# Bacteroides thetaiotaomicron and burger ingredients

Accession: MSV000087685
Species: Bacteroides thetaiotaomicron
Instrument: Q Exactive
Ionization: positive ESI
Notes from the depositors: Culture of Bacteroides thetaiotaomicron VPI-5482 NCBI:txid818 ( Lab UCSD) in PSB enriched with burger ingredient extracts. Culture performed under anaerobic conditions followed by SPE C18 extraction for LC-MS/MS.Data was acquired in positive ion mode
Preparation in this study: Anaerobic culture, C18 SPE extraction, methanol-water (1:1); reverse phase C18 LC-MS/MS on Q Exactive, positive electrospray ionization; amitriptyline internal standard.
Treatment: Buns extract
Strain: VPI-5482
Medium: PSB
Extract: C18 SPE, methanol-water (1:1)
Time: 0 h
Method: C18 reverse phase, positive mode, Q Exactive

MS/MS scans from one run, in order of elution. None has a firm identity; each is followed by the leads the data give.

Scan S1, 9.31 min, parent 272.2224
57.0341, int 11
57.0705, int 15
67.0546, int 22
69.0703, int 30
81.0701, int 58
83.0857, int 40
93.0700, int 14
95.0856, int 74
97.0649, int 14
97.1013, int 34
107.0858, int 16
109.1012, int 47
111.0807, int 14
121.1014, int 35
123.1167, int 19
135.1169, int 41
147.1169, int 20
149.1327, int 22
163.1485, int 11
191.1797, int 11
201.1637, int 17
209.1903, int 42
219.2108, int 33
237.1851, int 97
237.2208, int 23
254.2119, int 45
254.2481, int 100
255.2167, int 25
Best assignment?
Composition C15H30NO3+; not identified further.
Peak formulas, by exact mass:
  m/z 57.0341 C3H5O+
  m/z 57.0705 C4H9+
  m/z 67.0546 C5H7+
  m/z 69.0703 C5H9+
  m/z 81.0701 C6H9+
  m/z 83.0857 C6H11+
  m/z 93.0700 C7H9+
  m/z 95.0856 C7H11+
  m/z 97.0649 C6H9O+
  m/z 97.1013 C7H13+
  m/z 107.0858 C8H11+
  m/z 109.1012 C8H13+
  m/z 111.0807 C7H11O+
  m/z 121.1014 C9H13+
  m/z 123.1167 C9H15+
  m/z 135.1169 C10H15+
  m/z 147.1169 C11H15+
  m/z 149.1327 C11H17+
  m/z 163.1485 C12H19+
  m/z 191.1797 C14H23+
  m/z 201.1637 C15H21+
  m/z 209.1903 C14H25O+
  m/z 237.1851 C15H25O2+
  m/z 254.2119 C15H28NO2+

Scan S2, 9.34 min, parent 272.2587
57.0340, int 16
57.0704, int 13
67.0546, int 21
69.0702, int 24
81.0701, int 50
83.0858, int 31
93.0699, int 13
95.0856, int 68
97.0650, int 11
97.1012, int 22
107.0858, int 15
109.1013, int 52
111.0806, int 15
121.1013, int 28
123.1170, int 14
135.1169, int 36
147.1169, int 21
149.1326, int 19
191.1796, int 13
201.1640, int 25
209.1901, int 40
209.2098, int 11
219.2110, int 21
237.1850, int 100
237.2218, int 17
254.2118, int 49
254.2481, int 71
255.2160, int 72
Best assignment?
Composition C16H34NO2+; not identified further.
Peak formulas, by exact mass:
  m/z 57.0340 C3H5O+
  m/z 57.0704 C4H9+
  m/z 67.0546 C5H7+
  m/z 69.0702 C5H9+
  m/z 81.0701 C6H9+
  m/z 83.0858 C6H11+
  m/z 93.0699 C7H9+
  m/z 95.0856 C7H11+
  m/z 97.0650 C6H9O+
  m/z 97.1012 C7H13+
  m/z 107.0858 C8H11+
  m/z 109.1013 C8H13+
  m/z 111.0806 C7H11O+
  m/z 121.1013 C9H13+
  m/z 123.1170 C9H15+
  m/z 135.1169 C10H15+
  m/z 147.1169 C11H15+
  m/z 149.1326 C11H17+
  m/z 191.1796 C14H23+
  m/z 209.1901 C14H25O+
  m/z 219.2110 C16H27+
  m/z 237.2218 C16H29O+
  m/z 254.2481 C16H32NO+

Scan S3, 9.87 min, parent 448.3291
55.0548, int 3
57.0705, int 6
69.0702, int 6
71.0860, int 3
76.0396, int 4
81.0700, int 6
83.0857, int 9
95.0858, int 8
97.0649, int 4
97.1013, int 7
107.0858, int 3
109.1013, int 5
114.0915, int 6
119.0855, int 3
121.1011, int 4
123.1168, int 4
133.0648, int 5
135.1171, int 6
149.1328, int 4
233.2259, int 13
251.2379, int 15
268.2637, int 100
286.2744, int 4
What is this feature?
Small ions: 135.1171 C10H15+, 114.0915 C6H12NO+, 97.1013 C7H13+, 95.0858 C7H11+, 83.0857 C6H11+, 81.0700 C6H9+, 69.0702 C5H9+, 57.0705 C4H9+.

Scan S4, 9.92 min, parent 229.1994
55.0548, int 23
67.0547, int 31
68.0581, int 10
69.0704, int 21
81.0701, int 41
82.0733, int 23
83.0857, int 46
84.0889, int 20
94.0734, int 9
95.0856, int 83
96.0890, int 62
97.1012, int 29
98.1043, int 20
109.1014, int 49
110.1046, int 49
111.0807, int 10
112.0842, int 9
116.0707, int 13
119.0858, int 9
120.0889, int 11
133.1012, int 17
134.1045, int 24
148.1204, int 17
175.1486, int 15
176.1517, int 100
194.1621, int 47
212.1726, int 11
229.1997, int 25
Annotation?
Composition C13H26NO2+; not identified further. The selected precursor is its M+1 isotope peak.

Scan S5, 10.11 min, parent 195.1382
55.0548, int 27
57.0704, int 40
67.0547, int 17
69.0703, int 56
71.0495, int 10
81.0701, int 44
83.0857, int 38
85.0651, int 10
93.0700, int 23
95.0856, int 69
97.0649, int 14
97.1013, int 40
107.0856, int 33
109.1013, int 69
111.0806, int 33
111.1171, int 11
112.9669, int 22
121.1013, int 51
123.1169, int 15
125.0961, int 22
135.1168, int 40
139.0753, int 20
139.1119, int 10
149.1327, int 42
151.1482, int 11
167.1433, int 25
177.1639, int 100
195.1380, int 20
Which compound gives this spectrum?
Composition C12H19O2+; not identified further.
Peak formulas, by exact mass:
  m/z 55.0548 C4H7+
  m/z 57.0704 C4H9+
  m/z 67.0547 C5H7+
  m/z 69.0703 C5H9+
  m/z 71.0495 C4H7O+
  m/z 81.0701 C6H9+
  m/z 83.0857 C6H11+
  m/z 85.0651 C5H9O+
  m/z 93.0700 C7H9+
  m/z 95.0856 C7H11+
  m/z 97.0649 C6H9O+
  m/z 97.1013 C7H13+
  m/z 107.0856 C8H11+
  m/z 109.1013 C8H13+
  m/z 111.0806 C7H11O+
  m/z 111.1171 C8H15+
  m/z 121.1013 C9H13+
  m/z 123.1169 C9H15+
  m/z 125.0961 C8H13O+
  m/z 135.1168 C10H15+
  m/z 139.0753 C8H11O2+
  m/z 139.1119 C9H15O+
  m/z 149.1327 C11H17+
  m/z 151.1482 C11H19+
  m/z 167.1433 C11H19O+
  m/z 195.1380 C12H19O2+ (precursor)

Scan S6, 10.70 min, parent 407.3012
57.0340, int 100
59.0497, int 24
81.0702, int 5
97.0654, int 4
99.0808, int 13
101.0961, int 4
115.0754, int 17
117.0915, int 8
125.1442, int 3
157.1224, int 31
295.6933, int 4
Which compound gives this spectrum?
[M+H]+ of C21H42O7; best candidate, uncertain: C=CCOCC(C)OCC(C)OCC(C)OCC(C)OCC(C)OCC(C)O. Class: Organooxygen compounds.
Peak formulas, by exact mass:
  m/z 57.0340 C3H5O+
  m/z 59.0497 C3H7O+
  m/z 81.0702 C6H9+
  m/z 97.0654 C6H9O+
  m/z 99.0808 C6H11O+
  m/z 115.0754 C6H11O2+
  m/z 117.0915 C6H13O2+
  m/z 157.1224 C9H17O2+
Ranked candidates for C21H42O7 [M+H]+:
  C=CCOCC(C)OCC(C)OCC(C)OCC(C)OCC(C)OCC(C)O, p=0.55
  none of these, p=0.45

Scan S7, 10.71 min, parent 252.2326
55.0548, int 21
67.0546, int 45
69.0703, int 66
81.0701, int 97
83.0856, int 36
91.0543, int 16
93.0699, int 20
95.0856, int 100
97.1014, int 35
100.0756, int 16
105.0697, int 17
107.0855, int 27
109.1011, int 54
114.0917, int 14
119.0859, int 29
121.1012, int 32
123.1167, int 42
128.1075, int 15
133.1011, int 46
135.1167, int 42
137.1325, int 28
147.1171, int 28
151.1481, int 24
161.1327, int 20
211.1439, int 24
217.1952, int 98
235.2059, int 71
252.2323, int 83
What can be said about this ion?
Tentatively the lipid FA 16:2 amide (C16H29NO, [M+H]+).
Peak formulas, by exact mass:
  m/z 55.0548 C4H7+
  m/z 67.0546 C5H7+
  m/z 69.0703 C5H9+
  m/z 81.0701 C6H9+
  m/z 83.0856 C6H11+
  m/z 91.0543 C7H7+
  m/z 93.0699 C7H9+
  m/z 95.0856 C7H11+
  m/z 97.1014 C7H13+
  m/z 100.0756 C5H10NO+
  m/z 105.0697 C8H9+
  m/z 107.0855 C8H11+
  m/z 109.1011 C8H13+
  m/z 114.0917 C6H12NO+
  m/z 119.0859 C9H11+
  m/z 121.1012 C9H13+
  m/z 123.1167 C9H15+
  m/z 128.1075 C7H14NO+
  m/z 133.1011 C10H13+
  m/z 135.1167 C10H15+
  m/z 137.1325 C10H17+
  m/z 151.1481 C11H19+
  m/z 217.1952 C16H25+
  m/z 235.2059 C16H27O+
  m/z 252.2323 C16H30NO+ (precursor)

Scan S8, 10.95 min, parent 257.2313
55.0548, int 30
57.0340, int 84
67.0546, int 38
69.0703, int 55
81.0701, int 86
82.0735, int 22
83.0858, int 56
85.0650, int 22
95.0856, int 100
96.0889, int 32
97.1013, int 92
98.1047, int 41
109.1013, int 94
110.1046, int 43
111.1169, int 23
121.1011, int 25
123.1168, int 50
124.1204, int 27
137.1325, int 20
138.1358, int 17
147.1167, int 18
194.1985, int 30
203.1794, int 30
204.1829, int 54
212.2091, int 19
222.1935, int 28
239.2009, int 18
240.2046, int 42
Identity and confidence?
Neutral losses: NH3 to 240.2046, H2O + NH3 to 222.1935, CH3NO to 212.2091. Small ions: 111.1169 C8H15+, 97.1013 C7H13+, 83.0858 C6H11+, 69.0703 C5H9+, 57.0340 C3H5O+, 55.0548 C4H7+.

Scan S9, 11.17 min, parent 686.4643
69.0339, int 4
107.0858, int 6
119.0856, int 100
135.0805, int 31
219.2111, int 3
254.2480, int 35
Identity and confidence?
Candidate ion formulas, none certain: C40H64NO8+, score 0.61. The first would be C40H63NO8 as [M+H]+. Under C40H64NO8+: main product ions: 254.2480 C16H32NO+, 135.0805 C9H11O+, 119.0856 C9H11+, 107.0858 C8H11+, 69.0339 C4H5O+.

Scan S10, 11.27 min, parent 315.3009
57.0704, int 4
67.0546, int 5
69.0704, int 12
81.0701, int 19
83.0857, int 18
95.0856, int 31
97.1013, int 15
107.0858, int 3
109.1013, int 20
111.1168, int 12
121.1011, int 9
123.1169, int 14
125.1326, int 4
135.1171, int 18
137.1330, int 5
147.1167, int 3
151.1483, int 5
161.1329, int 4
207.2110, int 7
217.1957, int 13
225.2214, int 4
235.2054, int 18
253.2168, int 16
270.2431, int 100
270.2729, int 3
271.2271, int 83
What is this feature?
Neutral losses: C2H7N to 270.2431. Small ions: 123.1169 C9H15+, 111.1168 C8H15+, 109.1013 C8H13+, 97.1013 C7H13+, 95.0856 C7H11+, 83.0857 C6H11+, 81.0701 C6H9+, 69.0704 C5H9+, 67.0546 C5H7+.

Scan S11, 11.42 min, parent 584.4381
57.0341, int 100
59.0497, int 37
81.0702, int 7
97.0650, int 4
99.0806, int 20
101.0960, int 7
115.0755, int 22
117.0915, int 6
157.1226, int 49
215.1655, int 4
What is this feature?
Likely formula C29H58O10 ([M+NH4]+, ion C29H62NO10+). Class: Organooxygen compounds.
Peak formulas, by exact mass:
  m/z 57.0341 C3H5O+
  m/z 59.0497 C3H7O+
  m/z 81.0702 C6H9+
  m/z 97.0650 C6H9O+
  m/z 99.0806 C6H11O+
  m/z 101.0960 C6H13O+
  m/z 115.0755 C6H11O2+
  m/z 117.0915 C6H13O2+
  m/z 157.1226 C9H17O2+
Ranked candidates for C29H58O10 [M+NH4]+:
  C=COC(C)COC(C)COC(C)COC(C)COC(C)COC(C)COC(C)COC(C)COC(C)CO, p=0.14
  C=COCC(C)OCC(C)OCC(C)OCC(C)OCC(C)OCC(C)OCC(C)OCC(C)OCC(C)O (in silico), p=0.03
  none of these, p=0.83

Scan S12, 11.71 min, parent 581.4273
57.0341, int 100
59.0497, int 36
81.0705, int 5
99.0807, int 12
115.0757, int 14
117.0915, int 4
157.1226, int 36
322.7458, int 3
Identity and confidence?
Likely formula C30H60O10 ([M+H]+, ion C30H61O10+). Class: Organooxygen compounds.
Peak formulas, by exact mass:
  m/z 57.0341 C3H5O+
  m/z 59.0497 C3H7O+
  m/z 81.0705 C6H9+
  m/z 99.0807 C6H11O+
  m/z 115.0757 C6H11O2+
  m/z 157.1226 C9H17O2+
Ranked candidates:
  C=CCOCC(C)OCC(C)OCC(C)OCC(C)OCC(C)OCC(C)OCC(C)OCC(C)OCC(C)O as [M+H]+ (in silico), p=0.09
  PPG (10), CC(O)COC(C)COC(C)COC(C)COC(C)COC(C)COC(C)COC(C)COC(C)COC(C)CO as [M+H-H2O]+, p=0.09
  C=CCOC(C)COC(C)COC(C)COC(C)COC(C)COC(C)COC(C)COC(C)COC(C)CO as [M+H]+ (in silico), p=0.05
  C=CCOCC(C)OCC(C)OCC(C)OCC(C)O as [2M+H]+, p=0.05
  none of these, p=0.72

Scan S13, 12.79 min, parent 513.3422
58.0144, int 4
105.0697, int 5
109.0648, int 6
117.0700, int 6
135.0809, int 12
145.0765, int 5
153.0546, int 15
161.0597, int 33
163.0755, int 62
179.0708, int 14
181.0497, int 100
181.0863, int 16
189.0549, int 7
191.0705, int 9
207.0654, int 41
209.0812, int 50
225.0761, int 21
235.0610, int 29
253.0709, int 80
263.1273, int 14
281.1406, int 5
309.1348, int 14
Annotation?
Likely formula C28H48O8 ([M+H]+, ion C28H49O8+).
Peak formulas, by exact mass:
  m/z 105.0697 C8H9+
  m/z 109.0648 C7H9O+
  m/z 117.0700 C9H9+
  m/z 135.0809 C9H11O+
  m/z 153.0546 C8H9O3+
  m/z 161.0597 C10H9O2+
  m/z 163.0755 C10H11O2+
  m/z 179.0708 C10H11O3+
  m/z 181.0497 C9H9O4+
  m/z 181.0863 C10H13O3+
  m/z 189.0549 C11H9O3+
  m/z 191.0705 C11H11O3+
  m/z 207.0654 C11H11O4+
  m/z 209.0812 C11H13O4+
  m/z 225.0761 C11H13O5+
  m/z 235.0610 C12H11O5+
  m/z 253.0709 C12H13O6+
  m/z 263.1273 C15H19O4+
